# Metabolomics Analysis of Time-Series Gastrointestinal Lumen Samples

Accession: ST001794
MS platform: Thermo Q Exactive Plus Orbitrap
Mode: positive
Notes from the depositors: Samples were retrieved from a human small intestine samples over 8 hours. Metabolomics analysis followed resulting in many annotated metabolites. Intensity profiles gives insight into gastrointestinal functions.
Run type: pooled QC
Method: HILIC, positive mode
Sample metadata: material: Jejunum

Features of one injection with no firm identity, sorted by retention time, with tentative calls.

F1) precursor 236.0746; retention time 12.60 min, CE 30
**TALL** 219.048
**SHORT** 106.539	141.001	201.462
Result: Diphenylsulfone, O=S(=O)(c1ccccc1)c1ccccc1; C12H10O2S, [M+NH4]+. No standard was run. Likely class: Benzene and substituted derivatives. (p = 0.95).
Possible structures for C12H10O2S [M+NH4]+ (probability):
- Diphenylsulfone, O=S(=O)(c1ccccc1)c1ccccc1, p=0.95
- not listed, p=0.05
Peak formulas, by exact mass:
- 219.048 C12H11O2S+ (NH3 lost)
- 141.001 C6H5O2S+ (piece *S(=O)(=O)c1ccccc1)

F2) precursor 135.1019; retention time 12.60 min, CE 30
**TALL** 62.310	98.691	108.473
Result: The ion is C6H15O3+. This scan alone may not settle the call. Some main peaks are unassigned, so the spectrum may be mixed.

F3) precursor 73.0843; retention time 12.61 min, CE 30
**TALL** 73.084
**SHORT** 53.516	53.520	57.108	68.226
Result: The ion is C4H10N+. What was isolated is the M+1 isotope of that ion.

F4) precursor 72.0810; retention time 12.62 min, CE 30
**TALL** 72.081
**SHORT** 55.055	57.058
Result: The ion is C4H10N+. (p = 1.00).
Peak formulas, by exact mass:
- 72.081 C4H10N+ precursor
- 55.055 C4H7+ (NH3 lost)

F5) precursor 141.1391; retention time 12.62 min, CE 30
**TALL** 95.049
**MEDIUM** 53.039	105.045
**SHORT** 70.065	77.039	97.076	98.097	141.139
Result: C8H17N2+; most likely C8H16N2 as [M+H]+. No structure assigned. Some main peaks are unassigned, so the spectrum may be mixed. The spectrum may be mixed.

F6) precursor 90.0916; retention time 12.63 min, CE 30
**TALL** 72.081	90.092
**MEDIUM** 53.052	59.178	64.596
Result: C4H12NO+; most likely C4H11NO as [M+H]+. No structure assigned.

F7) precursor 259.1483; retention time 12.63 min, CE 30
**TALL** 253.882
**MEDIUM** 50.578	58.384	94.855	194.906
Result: Likely inorganic or metal-containing ion. This scan alone may not settle the call. (p = 0.78)

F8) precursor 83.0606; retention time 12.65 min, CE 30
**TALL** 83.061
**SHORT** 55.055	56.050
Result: C4H7N2+; most likely C4H6N2 as [M+H]+. No structure assigned. (p = 0.93).
Possible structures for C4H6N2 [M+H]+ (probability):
- Fomepizole, Cc1cn[nH]c1, p=0.35
- 4-methylimidazole, Cc1cnc[nH]1, p=0.05
- N-methylpyrazole, Cn1cccn1, p=0.04
- 5-methyl-1H-pyrazole, Cc1ccn[nH]1, p=0.03
- 1-Methylimidazole, Cn1ccnc1, p=0.03
- not listed, p=0.50
Peak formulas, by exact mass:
- 83.061 C4H7N2+ precursor
- 56.050 C3H6N+ (HCN lost)

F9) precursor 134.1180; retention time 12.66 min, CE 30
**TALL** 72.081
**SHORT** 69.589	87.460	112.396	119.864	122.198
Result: C6H16NO2+; most likely C6H15NO2 as [M+H]+. No structure assigned. This scan alone may not settle the call. (p = 0.84).
Peak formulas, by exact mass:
- 72.081 C4H10N+ (C2H6O2 lost)

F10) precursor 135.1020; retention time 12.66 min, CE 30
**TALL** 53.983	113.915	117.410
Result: The ion is C6H15O3+. This scan alone may not settle the call. Some main peaks are unassigned, so the spectrum may be mixed.

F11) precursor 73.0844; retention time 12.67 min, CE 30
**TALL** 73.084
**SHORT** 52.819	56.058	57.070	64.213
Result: The ion is C4H10N+. What was isolated is the M+1 isotope of that ion.

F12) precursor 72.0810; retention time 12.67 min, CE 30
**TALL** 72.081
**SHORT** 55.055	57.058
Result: C4H10N+; most likely C4H9N as [M+H]+. No structure assigned. (p = 0.92).
Possible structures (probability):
- Pyrrolidine, C1CCNC1 as [M+H]+, p=0.25
- 1-amino-2-methylpropan-2-ol, CC(C)(O)CN as [M+H-H2O]+, p=0.05
- not listed, p=0.70
Peak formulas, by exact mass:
- 72.081 C4H10N+ precursor
- 55.055 C4H7+ (NH3 lost)

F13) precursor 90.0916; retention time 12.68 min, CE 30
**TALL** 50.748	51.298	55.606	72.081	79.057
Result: The ion is C4H12NO+. This scan alone may not settle the call. Some main peaks are unassigned, so the spectrum may be mixed.

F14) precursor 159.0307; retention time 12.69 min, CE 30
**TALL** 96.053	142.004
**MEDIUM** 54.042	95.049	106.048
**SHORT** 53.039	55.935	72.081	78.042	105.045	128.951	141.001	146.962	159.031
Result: Losses from the precursor: NH3 to 142.004. Fragments with one fitting formula: 95.049 C6H7O+, 53.039 C4H5+. No confident formula. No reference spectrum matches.

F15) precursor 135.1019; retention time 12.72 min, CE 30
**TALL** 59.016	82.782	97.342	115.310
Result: The ion is C6H15O3+. This scan alone may not settle the call. Some main peaks are unassigned, so the spectrum may be mixed.

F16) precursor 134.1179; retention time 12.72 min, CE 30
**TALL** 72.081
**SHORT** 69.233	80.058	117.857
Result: C6H16NO2+; most likely C6H15NO2 as [M+H]+. No structure assigned. (p = 0.88).
Possible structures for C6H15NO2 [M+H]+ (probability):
- 2-(2-(Dimethylamino)ethoxy)ethanol, CN(C)CCOCCO, p=0.13
- 2-(3-amino-2-methylpropoxy)ethanol, CC(CN)COCCO, p=0.03
- not listed, p=0.84
Peak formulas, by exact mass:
- 72.081 C4H10N+ (C2H6O2 lost)
